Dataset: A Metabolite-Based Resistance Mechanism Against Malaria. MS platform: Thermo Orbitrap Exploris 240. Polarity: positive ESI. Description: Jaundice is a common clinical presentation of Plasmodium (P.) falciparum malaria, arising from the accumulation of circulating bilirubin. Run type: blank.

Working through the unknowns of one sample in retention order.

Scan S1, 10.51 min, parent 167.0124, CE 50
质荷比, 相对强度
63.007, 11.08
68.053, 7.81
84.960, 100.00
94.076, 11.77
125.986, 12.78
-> Reads as calcium adduct ion (CaC5H7N2O2+). This scan alone may not settle the call. Estimated probability 0.87.

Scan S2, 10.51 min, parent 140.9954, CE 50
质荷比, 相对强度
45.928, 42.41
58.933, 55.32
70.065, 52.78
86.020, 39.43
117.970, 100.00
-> Likely inorganic or metal-containing ion. Estimated probability 0.65.

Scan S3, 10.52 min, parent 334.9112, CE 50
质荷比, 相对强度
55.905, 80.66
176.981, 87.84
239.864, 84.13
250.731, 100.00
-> Likely inorganic or metal-containing ion. Estimated probability 0.65.

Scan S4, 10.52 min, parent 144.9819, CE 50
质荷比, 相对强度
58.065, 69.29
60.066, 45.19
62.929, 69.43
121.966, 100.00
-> Likely inorganic or metal-containing ion. This scan alone may not settle the call. Estimated probability 0.78. The spectrum may be mixed.

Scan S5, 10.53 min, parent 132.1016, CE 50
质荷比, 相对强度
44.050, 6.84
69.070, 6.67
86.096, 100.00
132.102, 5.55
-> Likely Leucine, CC(C)CC(N)C(=O)O or a close isomer (C6H13NO2, [M+H]+). Estimated probability 0.82.
Peak assignments: 44.050: C2H6N+ (loss of C4H8O2) | 69.070: C5H9+ (loss of CH5NO2) | 86.096: C5H12N+ (loss of CH2O2) | 132.102: precursor
Candidates for C6H13NO2 [M+H]+, with the chance of each: Leucine, CC(C)CC(N)C(=O)O 0.82 | not listed 0.18

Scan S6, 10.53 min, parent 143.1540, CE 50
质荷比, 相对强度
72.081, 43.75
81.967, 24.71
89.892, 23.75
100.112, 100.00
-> C8H19N2+; most likely C8H18N2 as [M+H]+. No structure assigned. Estimated probability 0.89.
Peak assignments: 72.081: C4H10N+ (loss of C4H9N) | 100.112: C6H14N+ (loss of C2H5N)

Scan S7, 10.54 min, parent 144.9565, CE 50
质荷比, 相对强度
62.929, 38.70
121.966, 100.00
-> Likely inorganic or metal-containing ion. This scan alone may not settle the call. Estimated probability 0.78.

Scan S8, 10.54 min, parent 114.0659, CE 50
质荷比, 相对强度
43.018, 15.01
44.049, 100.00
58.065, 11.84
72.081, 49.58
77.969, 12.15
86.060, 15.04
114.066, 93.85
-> Likely Creatinine, CN1CC(=O)NC1=N (C4H7N3O, [M+H]+). Estimated probability 0.86. The spectrum may be mixed.
Peak assignments: 43.018: C2H3O+ (loss of C2H5N3) | 44.049: C2H6N+ (loss of C2H2N2O) | 58.065: C3H8N+ (loss of CN2O) | 114.066: precursor
Candidates for C4H7N3O [M+H]+, with the chance of each: Creatinine, CN1CC(=O)NC1=N 0.86 | not listed 0.14
